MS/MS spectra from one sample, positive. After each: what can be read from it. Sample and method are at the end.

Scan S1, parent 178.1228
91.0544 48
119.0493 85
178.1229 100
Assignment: The ion is C11H16NO+. RT 15.3 min.
Ranked candidates for C11H16NO [M]+: trimethyl(phenacyl)azanium, C[N+](C)(C)CC(=O)c1ccccc1 28% | (2-formylphenyl)methyl-trimethylazanium, C[N+](C)(C)Cc1ccccc1C=O 18% | [(E)-2-(4-hydroxyphenyl)ethenyl]-trimethylazanium, C[N+](C)(C)C=Cc1ccc(O)cc1 13% | trimethyl-(4-methylbenzoyl)azanium, Cc1ccc(C(=O)[N+](C)(C)C)cc1 5% | other 36%
Assigned peaks: 178.1229 = C11H16NO+ precursor | 119.0493 = C8H7O+ | 91.0544 = C7H7+

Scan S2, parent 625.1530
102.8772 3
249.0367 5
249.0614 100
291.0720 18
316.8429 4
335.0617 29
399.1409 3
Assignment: Candidate ion formulas, none certain: C29H30NaO14+ (87% of fragment height). The first would be C29H30O14 as [M+Na]+. Under C29H30NaO14+: peaks explained: 335.0617 C12H15O11+, 291.0720 C11H15O9+, 249.0614 C9H13O8+, 249.0367 C10H10NaO6+. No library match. RT 15.3 min.

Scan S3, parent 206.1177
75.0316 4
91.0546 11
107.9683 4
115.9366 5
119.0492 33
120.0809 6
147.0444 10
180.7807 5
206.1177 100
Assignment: Ion C12H16NO2+, likely [M+H]+ of C12H15NO2; structure open. RT 15.4 min.
Ranked candidates for C12H15NO2 [M+H]+: 3-(4-hydroxyphenyl)-N-propylprop-2-enamide, CCCNC(=O)C=Cc1ccc(O)cc1 7% | 3-(4-hydroxyphenyl)-N-propan-2-ylprop-2-enamide, CC(C)NC(=O)C=Cc1ccc(O)cc1 4% | other 89%
Assigned peaks: 206.1177 = C12H16NO2+ precursor | 147.0444 = C9H7O2+ | 120.0809 = C8H10N+ | 119.0492 = C8H7O+ | 91.0546 = C7H7+

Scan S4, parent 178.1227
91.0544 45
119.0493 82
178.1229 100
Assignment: The ion is C11H16NO+. RT 15.5 min.
Ranked candidates for C11H16NO [M]+: trimethyl(phenacyl)azanium, C[N+](C)(C)CC(=O)c1ccccc1 28% | (2-formylphenyl)methyl-trimethylazanium, C[N+](C)(C)Cc1ccccc1C=O 18% | [(E)-2-(4-hydroxyphenyl)ethenyl]-trimethylazanium, C[N+](C)(C)C=Cc1ccc(O)cc1 13% | trimethyl-(4-methylbenzoyl)azanium, Cc1ccc(C(=O)[N+](C)(C)C)cc1 5% | other 36%
Assigned peaks: 178.1229 = C11H16NO+ precursor | 119.0493 = C8H7O+ | 91.0544 = C7H7+

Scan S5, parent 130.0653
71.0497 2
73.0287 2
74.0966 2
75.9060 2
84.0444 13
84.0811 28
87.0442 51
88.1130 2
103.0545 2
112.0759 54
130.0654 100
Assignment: Ion formula probably C9H8N+. May be an in-source fragment. Some main peaks are unassigned, so the spectrum may be mixed. RT 15.5 min.

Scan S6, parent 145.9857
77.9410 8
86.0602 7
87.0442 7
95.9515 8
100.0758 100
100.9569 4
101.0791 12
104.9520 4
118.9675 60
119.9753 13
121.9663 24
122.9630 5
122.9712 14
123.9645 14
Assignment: No formula scored well. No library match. RT 15.5 min.

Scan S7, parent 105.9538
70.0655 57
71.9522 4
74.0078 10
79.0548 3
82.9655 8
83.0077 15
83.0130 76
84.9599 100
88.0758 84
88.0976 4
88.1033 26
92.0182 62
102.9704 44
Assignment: No formula scored well. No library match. RT 15.5 min.

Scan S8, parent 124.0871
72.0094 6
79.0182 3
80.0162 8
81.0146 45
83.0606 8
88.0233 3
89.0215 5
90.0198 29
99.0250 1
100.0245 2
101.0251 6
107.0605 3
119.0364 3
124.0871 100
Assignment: Ion C6H10N3+, likely [M+H]+ of C6H9N3; structure open. RT 15.5 min.

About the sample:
Sample origin: Solanum lycopersicum
Instrument: Q Exactive
Material: Core
Method: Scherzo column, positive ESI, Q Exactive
Extract: methanol-water (1:1)
Data set: Tomato Endophyte Positive Mode
Accession: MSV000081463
